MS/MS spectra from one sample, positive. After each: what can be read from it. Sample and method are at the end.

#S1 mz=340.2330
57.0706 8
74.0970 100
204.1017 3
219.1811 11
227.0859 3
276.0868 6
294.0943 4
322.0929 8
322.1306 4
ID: Fragments with one fitting formula: 74.0970 C4H12N+. Candidate ion formulas, none certain: C15H34NO7+ 0.22. Observed at 123 s.

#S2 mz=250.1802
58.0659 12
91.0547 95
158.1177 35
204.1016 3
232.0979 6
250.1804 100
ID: Likely formula C15H24NO2 ([M]+, ion C15H24NO2+). (p = 0.89). Observed at 136 s.
Ranked candidates: C[N+](C)(CCCCCC(=O)O)Cc1ccccc1 as [M]+ (in silico) 21% | 8-(benzylamino)octanoic acid, O=C(O)CCCCCCCNCc1ccccc1 as [M+H]+ 3% | none of these 76%

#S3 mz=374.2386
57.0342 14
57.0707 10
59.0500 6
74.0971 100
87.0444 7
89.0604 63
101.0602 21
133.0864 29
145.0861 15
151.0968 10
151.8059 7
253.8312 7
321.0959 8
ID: Ion formula C15H36NO9+; adduct and structure open. Class: Glycerolipids. A better scan would help confirm this. (p = 0.98). Observed at 137 s.

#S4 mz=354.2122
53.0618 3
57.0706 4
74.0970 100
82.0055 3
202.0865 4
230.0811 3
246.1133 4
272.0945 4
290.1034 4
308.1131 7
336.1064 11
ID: Fragments with one fitting formula: 74.0970 C4H12N+. Candidate ion formulas, none certain: C15H32NO8+ 0.24. Observed at 140 s.

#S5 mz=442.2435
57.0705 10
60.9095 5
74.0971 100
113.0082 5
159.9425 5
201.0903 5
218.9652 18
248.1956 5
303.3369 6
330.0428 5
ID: Likely formula C22H35NO8 ([M+H]+, ion C22H36NO8+). (p = 0.74). Observed at 144 s.

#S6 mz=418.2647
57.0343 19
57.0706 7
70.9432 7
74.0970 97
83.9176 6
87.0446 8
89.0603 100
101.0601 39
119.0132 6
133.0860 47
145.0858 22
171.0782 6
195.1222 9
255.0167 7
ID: Ion formula C17H40NO10+; adduct and structure open. Class: Glycerolipids. A better scan would help confirm this. (p = 0.93). Observed at 154 s.

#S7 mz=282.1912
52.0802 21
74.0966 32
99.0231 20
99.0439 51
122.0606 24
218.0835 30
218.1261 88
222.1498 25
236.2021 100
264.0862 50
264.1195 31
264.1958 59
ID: Best ion formula, uncertain: C12H28NO6+. The call may need more than this one scan. Observed at 156 s.

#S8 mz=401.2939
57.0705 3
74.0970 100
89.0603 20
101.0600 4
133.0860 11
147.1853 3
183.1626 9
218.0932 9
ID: Fragments with one fitting formula: 133.0860 C6H13O3+, 89.0603 C4H9O2+, 74.0970 C4H12N+. Possible markers: 89.0603 (polyethylene glycol unit). Observed at 160 s.

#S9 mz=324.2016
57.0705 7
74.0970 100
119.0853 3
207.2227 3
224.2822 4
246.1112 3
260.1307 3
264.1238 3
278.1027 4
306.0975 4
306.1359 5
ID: Fragments with one fitting formula: 74.0970 C4H12N+, 57.0705 C4H9+. Candidate ion formulas, none certain: C14H30NO7+ 0.60. Observed at 161 s.

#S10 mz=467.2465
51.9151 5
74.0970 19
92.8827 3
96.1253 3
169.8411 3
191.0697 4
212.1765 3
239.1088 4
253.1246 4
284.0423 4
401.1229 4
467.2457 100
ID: Ion formula C19H40NaO11+; adduct and structure open. Another ion of the same compound would help confirm this. Observed at 174 s.

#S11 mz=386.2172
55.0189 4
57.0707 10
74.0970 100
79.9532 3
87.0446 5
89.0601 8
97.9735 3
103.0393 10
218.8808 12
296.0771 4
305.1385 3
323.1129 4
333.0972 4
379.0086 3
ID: Fragments with one fitting formula: 103.0393 C4H7O3+, 89.0601 C4H9O2+, 87.0446 C4H7O2+, 74.0970 C4H12N+. Candidate ion formulas, none certain: C19H32NO7+ 0.71. Observed at 174 s.

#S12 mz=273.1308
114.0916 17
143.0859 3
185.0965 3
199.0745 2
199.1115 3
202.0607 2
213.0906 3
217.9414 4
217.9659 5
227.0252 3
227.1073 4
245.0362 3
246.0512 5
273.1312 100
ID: Fragments with one fitting formula: 143.0859 C11H11+, 114.0916 C6H12NO+. Observed at 179 s.

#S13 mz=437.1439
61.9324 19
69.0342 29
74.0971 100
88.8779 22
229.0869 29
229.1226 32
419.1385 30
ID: Best ion formula, uncertain: C21H25O10+. A better scan would help confirm this. Observed at 180 s.

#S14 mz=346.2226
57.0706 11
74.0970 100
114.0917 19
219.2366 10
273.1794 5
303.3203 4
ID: Best ion formula, uncertain: C17H32NO6+. (p = 0.57). Observed at 188 s.
Ranked candidates for C17H31NO6 [M+H]+: CC(C)CNC(=O)C=CCCC(C)OC1OC(CO)C(O)CC1O 7% | CC(C)CNC(=O)C=CCCC(C)OC1CC(O)C(O)C(CO)O1 6% | none of these 87%

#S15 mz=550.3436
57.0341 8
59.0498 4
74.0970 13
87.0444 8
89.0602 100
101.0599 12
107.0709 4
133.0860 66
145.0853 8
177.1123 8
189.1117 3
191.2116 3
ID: Tentatively OCCOCCOCCOCC(COCCOCCO)(COCCOCCO)COCCOCCO or a related isomer (C23H48O13, [M+NH4]+). (p = 0.51). Observed at 198 s.

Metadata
Source given for the study: environmental samples
Instrument: Q Exactive HF
Preparation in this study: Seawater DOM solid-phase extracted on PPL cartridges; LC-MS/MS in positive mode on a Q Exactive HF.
Setting: incubation experiment E3
Method: LC-MS/MS positive mode, Q Exactive HF
Material: seawater dissolved organic matter
Extract: PPL solid-phase extraction
Title: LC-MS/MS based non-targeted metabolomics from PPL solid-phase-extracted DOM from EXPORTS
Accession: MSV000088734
